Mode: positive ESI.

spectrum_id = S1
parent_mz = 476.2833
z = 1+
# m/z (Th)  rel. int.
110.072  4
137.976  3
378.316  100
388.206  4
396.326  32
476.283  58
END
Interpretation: Tentative composition C27H42NO4S+. A better scan would help confirm this. (p = 0.71). Retention time: 238 s.

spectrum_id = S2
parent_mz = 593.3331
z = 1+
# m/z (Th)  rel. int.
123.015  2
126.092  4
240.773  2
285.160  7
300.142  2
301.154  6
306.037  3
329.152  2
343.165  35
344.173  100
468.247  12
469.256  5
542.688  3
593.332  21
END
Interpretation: Peaks explained: 343.165 C19H23N2O4+, 285.160 C17H21N2O2+, 126.092 C7H12NO+. C33H45N4O6+; most likely C33H44N4O6 as [M+H]+. No structure assigned. Class: Tetrapyrroles and derivatives. (p = 0.72). Retention time: 260 s.
Structure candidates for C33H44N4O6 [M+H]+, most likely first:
CCC1=C(C)C(Cc2[nH]c(C=C3N=C(CC4NC(=O)C(C)C4CC)C(C)=C3CCC(=O)O)c(CCC(=O)O)c2C)NC1=O (in silico) (0.16)
none of these (0.84)

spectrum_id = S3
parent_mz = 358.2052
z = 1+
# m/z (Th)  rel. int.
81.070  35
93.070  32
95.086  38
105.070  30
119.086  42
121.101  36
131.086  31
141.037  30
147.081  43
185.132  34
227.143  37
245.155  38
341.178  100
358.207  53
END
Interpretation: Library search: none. Ranked ion formulas (unconfirmed): C18H32NO4S+ (95% of fragment height); C21H29ClN3+ (81% of fragment height). Assuming C18H32NO4S+: assigned ions: 341.178 C18H29O4S+, 147.081 C10H11O+, 119.086 C9H11+. Precursor loses NH3 to 341.178. Retention time: 248 s.

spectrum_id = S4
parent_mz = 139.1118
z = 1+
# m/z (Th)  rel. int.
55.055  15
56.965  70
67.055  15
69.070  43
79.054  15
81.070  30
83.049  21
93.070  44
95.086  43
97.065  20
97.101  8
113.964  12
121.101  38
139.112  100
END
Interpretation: Main product ions: 95.086 C7H11+, 93.070 C7H9+, 69.070 C5H9+. Ion formula C9H15O+; adduct and structure open. (p = 1.00). Retention time: 255 s.
Structure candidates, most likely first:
Trans,cis-2,6-Nonadienal, CCC=CCCC=CC=O as [M+H]+ (0.10)
4-Hydroxynonenal, CCCCCC(O)C=CC=O as [M+H-H2O]+ (0.05)
2-prop-2-enylcyclohexan-1-one, C=CCC1CCCCC1=O as [M+H]+ (0.03)
none of these (0.82)

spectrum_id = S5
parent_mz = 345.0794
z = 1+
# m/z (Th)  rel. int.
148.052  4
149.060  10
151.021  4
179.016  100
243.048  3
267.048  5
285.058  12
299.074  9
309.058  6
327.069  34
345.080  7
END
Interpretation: Peaks explained: 327.069 C18H15O4S+, 179.016 C9H7O2S+. Tentative composition C18H17O5S+. (p = 0.79). Retention time: 234 s.

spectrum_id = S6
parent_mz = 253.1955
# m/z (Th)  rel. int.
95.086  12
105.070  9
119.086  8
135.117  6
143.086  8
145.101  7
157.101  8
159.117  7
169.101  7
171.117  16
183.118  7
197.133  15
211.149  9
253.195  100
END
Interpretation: Main product ions: 211.149 C16H19+, 197.133 C15H17+, 171.117 C13H15+, 95.086 C7H11+. Tentative composition C19H25+. (p = 0.65). Retention time: 241 s.

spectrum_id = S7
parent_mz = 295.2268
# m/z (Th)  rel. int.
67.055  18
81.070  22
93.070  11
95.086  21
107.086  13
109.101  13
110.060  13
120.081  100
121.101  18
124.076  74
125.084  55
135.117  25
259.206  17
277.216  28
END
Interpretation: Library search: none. Formula: undetermined. Precursor loses H2O to 277.216, 2 H2O to 259.206. Fragments with one fitting formula: 109.101 C8H13+, 107.086 C8H11+, 95.086 C7H11+, 81.070 C6H9+, 67.055 C5H7+. Retention time: 231 s.

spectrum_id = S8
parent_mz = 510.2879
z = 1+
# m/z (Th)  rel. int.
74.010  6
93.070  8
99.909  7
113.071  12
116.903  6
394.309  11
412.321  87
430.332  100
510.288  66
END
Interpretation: Tentative composition C27H44NO6S+. (p = 0.69). Retention time: 229 s.

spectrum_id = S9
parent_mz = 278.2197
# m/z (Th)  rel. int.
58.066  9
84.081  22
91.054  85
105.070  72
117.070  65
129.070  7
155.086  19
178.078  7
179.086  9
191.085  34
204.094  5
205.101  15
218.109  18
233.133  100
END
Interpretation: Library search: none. Formula: undetermined. Fragments with one fitting formula: 84.081 C5H10N+, 58.066 C3H8N+. Commonly read as 84.081 (lysine or pipecolate immonium), though other structures fit. Retention time: 264 s.

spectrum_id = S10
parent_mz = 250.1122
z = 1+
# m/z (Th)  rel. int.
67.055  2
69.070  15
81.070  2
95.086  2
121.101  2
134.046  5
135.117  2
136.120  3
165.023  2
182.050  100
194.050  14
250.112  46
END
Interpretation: Main product ions: 194.050 C7H8N5S+, 182.050 C6H8N5S+, 134.046 C5H4N5+, 69.070 C5H9+. Tentatively N-(3-methylbut-2-enyl)-2-methylsulfanyl-7H-purin-6-amine, CSc1nc(NCC=C(C)C)c2[nH]cnc2n1 (C11H15N5S, [M+H]+). (p = 0.51). Retention time: 254 s.
Structure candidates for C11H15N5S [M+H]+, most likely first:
N-(3-methylbut-2-enyl)-2-methylsulfanyl-7H-purin-6-amine, CSc1nc(NCC=C(C)C)c2[nH]cnc2n1 (0.51)
none of these (0.49)

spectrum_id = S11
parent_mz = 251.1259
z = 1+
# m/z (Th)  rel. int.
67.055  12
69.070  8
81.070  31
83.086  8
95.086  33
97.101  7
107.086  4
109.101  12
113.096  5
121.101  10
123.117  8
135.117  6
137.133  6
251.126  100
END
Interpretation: Peaks explained: 95.086 C7H11+, 81.070 C6H9+. C12H20NaO4+; most likely C12H20O4 as [M+Na]+. No structure assigned. (p = 0.92). Retention time: 244 s.

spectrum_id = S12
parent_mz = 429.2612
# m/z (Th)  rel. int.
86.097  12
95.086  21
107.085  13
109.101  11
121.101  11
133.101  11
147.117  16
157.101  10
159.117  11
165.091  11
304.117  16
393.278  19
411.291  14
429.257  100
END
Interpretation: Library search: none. Formula: undetermined. Fragments with one fitting formula: 147.117 C11H15+, 109.101 C8H13+, 107.085 C8H11+, 95.086 C7H11+, 86.097 C5H12N+. Commonly read as 86.097 (leucine or isoleucine immonium), though other structures fit. Retention time: 256 s.

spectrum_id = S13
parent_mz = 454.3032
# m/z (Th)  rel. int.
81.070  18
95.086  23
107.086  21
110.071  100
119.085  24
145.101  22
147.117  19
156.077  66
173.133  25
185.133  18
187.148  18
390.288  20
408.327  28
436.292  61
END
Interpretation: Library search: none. Ranked ion formulas (unconfirmed): C22H40N5O5+ (86% of fragment height). Top candidate: [M+H]+ of C22H39N5O5. Assuming C22H40N5O5+: fragments: 436.292 C22H38N5O4+, 156.077 C6H10N3O2+, 110.071 C5H8N3+. Precursor loses H2O to 436.292. Retention time: 259 s.

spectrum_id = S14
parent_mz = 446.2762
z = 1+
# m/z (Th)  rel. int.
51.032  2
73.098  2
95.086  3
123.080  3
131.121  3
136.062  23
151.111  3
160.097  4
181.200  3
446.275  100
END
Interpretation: Tentative composition C26H37N3NaO2+. This ion alone may not settle the call. Retention time: 247 s.

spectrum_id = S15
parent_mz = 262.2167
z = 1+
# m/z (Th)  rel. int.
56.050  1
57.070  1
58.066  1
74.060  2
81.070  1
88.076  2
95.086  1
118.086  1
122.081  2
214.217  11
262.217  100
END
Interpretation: Fragment formulas: 88.076 C4H10NO+, 74.060 C3H8NO+, 58.066 C3H8N+, 56.050 C3H6N+. Ion formula C17H28NO+; adduct and structure open. Retention time: 266 s.

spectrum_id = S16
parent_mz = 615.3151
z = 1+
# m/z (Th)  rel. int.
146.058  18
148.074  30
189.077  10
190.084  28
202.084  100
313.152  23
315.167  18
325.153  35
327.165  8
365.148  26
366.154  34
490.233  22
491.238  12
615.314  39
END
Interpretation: Peaks explained: 325.153 C17H22N2NaO3+, 202.084 C10H13NNaO2+, 190.084 C9H13NNaO2+, 148.074 C7H11NNaO+. Tentatively Urobilinogen, CCC1=C(C)C(Cc2[nH]c(Cc3[nH]c(CC4NC(=O)C(C)=C4CC)c(C)c3CCC(=O)O)c(CCC(=O)O)c2C)NC1=O (C33H44N4O6, [M+Na]+). (p = 0.63). Retention time: 234 s.
Structure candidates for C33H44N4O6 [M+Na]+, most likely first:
Urobilinogen, CCC1=C(C)C(Cc2[nH]c(Cc3[nH]c(CC4NC(=O)C(C)=C4CC)c(C)c3CCC(=O)O)c(CCC(=O)O)c2C)NC1=O (0.63)
CCC1=C(C)C(Cc2[nH]c(Cc3[nH]c(CC4NC(=O)C(CC)=C4C)c(C)c3CCC(=O)O)c(CCC(=O)O)c2C)NC1=O (0.04)
none of these (0.33)

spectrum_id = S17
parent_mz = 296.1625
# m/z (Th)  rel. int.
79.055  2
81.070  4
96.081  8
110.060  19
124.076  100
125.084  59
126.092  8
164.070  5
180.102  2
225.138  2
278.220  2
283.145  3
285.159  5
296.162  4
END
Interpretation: Tentative composition C14H27KNO3+. This ion alone may not settle the call. (p = 0.52). Retention time: 233 s.

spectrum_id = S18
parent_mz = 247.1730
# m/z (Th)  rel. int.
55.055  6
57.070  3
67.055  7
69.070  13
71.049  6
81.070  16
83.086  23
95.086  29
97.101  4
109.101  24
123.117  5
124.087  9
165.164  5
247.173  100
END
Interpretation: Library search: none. Ranked ion formulas (unconfirmed): C13H27O2S+ (87% of fragment height). Top candidate: [M+H]+ of C13H26O2S. Assuming C13H27O2S+: assigned ions: 109.101 C8H13+, 95.086 C7H11+. Retention time: 268 s.

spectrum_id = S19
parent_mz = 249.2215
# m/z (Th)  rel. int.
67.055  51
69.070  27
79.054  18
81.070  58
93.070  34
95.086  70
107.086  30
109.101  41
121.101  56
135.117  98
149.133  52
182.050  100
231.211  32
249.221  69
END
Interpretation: Ion formula C17H29O+; adduct and structure open. (p = 1.00). Retention time: 253 s.

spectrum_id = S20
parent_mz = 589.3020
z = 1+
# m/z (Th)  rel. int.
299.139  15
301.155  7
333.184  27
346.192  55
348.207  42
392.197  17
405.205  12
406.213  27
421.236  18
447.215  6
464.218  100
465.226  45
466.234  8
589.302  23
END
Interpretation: Peaks explained: 464.218 C26H30N3O5+, 406.213 C24H28N3O3+, 392.197 C23H26N3O3+, 348.207 C22H26N3O+, 346.192 C22H24N3O+, 299.139 C17H19N2O3+. C33H41N4O6+; most likely C33H40N4O6 as [M+H]+. No structure assigned. (p = 0.85). Retention time: 260 s.
Structure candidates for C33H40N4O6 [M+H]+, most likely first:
CC=C1C(=CC2=NC(=Cc3[nH]c(CC4NC(=O)C(CC)=C4C)c(C)c3CCC(=O)O)C(CCC(=O)O)=C2C)NC(=O)C1C (in silico) (0.10)
none of these (0.90)

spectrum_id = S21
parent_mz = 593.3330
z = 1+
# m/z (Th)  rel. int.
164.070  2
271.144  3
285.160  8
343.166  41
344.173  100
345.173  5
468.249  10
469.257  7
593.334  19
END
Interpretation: Fragment formulas: 468.249 C26H34N3O5+, 343.166 C19H23N2O4+, 285.160 C17H21N2O2+. C33H45N4O6+; most likely C33H44N4O6 as [M+H]+. No structure assigned. Class: Tetrapyrroles and derivatives. (p = 0.74). Retention time: 233 s.
Structure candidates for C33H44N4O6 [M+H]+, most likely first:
CCC1=C(C)C(Cc2[nH]c(C=C3N=C(CC4NC(=O)C(C)C4CC)C(C)=C3CCC(=O)O)c(CCC(=O)O)c2C)NC1=O (in silico) (0.16)
none of these (0.84)

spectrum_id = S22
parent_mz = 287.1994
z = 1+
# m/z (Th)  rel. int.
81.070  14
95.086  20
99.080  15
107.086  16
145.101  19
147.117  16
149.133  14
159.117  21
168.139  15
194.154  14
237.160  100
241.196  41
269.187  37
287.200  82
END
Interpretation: Fragments: 241.196 C18H25+, 159.117 C12H15+. Ion formula C19H27O2+; adduct and structure open. (p = 1.00). Retention time: 248 s.

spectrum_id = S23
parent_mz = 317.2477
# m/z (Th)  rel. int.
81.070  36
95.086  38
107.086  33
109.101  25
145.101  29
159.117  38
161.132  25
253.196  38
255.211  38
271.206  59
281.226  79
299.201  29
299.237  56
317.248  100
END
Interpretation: Assigned ions: 299.237 C21H31O+, 281.226 C21H29+, 271.206 C19H27O+, 159.117 C12H15+. [M+H]+ of C21H32O2; a weak lead is pregnenolone, CC(=O)C1CCC2C3CC=C4CC(O)CCC4(C)C3CCC12C or something close to it. Class: Steroids and steroid derivatives. (p = 0.63). Retention time: 231 s.
Structure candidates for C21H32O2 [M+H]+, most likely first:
pregnenolone, CC(=O)C1CCC2C3CC=C4CC(O)CCC4(C)C3CCC12C (0.50)
CC(=O)C1CCC2C3CC=C4CCCC(O)C4(C)C3CCC12C (0.05)
none of these (0.45)

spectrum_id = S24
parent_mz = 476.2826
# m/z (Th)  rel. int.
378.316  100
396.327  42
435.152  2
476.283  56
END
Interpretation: Tentative composition C27H42NO4S+. A better scan would help confirm this. (p = 0.89). Retention time: 261 s.

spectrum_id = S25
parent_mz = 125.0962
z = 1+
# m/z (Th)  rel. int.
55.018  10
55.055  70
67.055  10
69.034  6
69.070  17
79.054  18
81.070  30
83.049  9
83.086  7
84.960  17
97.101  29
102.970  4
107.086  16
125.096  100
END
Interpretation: Main product ions: 97.101 C7H13+, 81.070 C6H9+, 55.055 C4H7+. C8H13O+; most likely C8H12O as [M+H]+. No structure assigned. (p = 0.79). Retention time: 248 s.

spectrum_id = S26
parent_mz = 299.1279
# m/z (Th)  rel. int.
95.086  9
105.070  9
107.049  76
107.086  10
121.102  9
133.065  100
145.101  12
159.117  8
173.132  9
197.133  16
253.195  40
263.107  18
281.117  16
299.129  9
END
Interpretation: Fragments: 263.107 C18H15O2+, 197.133 C15H17+, 133.065 C9H9O+, 107.049 C7H7O+. Likely Enterolactone, O=C1OCC(Cc2cccc(O)c2)C1Cc1cccc(O)c1 (C18H18O4, [M+H]+). (p = 0.74). Retention time: 259 s.
Structure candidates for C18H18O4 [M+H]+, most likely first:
Enterolactone, O=C1OCC(Cc2cccc(O)c2)C1Cc1cccc(O)c1 (0.74)
4,5-bis[(3-hydroxyphenyl)methyl]oxolan-3-one, O=C1COC(Cc2cccc(O)c2)C1Cc1cccc(O)c1 (0.04)
none of these (0.22)

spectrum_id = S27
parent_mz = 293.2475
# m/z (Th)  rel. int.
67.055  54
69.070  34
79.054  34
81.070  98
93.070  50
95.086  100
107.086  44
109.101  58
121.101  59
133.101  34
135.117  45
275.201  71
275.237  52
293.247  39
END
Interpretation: A weak lead: FA 18:3 methyl ester, C19H32O2, [M+H]+. (p = 0.56). Retention time: 258 s.

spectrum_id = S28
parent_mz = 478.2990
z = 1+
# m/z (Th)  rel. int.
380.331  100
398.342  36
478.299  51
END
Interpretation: Main product ions: 398.342 C27H44NO+, 380.331 C27H42N+. Tentative composition C27H44NO4S+. (p = 0.74). Retention time: 250 s.

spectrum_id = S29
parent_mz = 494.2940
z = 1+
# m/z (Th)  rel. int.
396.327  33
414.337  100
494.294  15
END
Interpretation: Main product ions: 414.337 C27H44NO2+, 396.327 C27H42NO+. C27H44NO5S+; most likely C27H43NO5S as [M+H]+. No structure assigned. (p = 0.80). Retention time: 237 s.

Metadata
Source given for the study: environmental samples
Mass spectrometer: Q Exactive
Study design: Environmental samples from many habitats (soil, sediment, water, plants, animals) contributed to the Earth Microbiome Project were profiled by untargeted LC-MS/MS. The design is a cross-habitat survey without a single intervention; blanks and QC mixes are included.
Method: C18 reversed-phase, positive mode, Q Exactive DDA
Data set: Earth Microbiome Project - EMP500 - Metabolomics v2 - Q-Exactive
